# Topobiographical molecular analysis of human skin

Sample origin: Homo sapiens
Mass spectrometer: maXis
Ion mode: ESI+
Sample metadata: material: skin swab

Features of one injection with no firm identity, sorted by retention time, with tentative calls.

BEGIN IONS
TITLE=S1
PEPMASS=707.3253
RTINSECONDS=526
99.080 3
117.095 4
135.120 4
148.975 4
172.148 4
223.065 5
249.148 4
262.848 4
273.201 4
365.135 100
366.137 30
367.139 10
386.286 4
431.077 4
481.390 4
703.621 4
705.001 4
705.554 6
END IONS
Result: Tentative composition C36H51O14+.
Candidates for C36H50O14 [M+H]+, with the chance of each: Juncin K, CC(=O)OCC1=CC2OC(=O)C(C)C2(O)C(OC(C)=O)C2C3(CO3)C(OC(=O)CC(C)C)CC(OC(=O)CC(C)C)C2(C)C(OC(C)=O)C=C1 (0.37); something else (0.63)
Fragment ions: m/z 365.135 C22H21O5+; m/z 273.201 C15H29O4+

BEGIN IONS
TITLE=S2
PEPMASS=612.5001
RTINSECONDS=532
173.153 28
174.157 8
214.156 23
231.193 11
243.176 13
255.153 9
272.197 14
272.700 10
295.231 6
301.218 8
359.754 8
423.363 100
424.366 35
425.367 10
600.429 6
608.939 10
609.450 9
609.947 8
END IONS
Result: Tentative composition C40H67O4+. What was isolated is the M+1 isotope of that ion.

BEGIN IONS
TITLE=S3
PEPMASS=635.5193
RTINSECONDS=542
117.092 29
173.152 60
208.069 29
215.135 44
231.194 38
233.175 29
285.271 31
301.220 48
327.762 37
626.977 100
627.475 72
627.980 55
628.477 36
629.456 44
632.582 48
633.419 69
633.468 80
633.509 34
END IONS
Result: Tentative composition C39H71O6+. A better scan would help confirm this.

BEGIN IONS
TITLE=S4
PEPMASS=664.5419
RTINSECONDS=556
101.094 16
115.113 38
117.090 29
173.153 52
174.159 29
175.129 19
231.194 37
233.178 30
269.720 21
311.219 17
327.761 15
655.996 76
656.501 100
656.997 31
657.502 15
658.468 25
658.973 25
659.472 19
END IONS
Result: Tentative composition C36H74NO9+. A better scan would help confirm this.
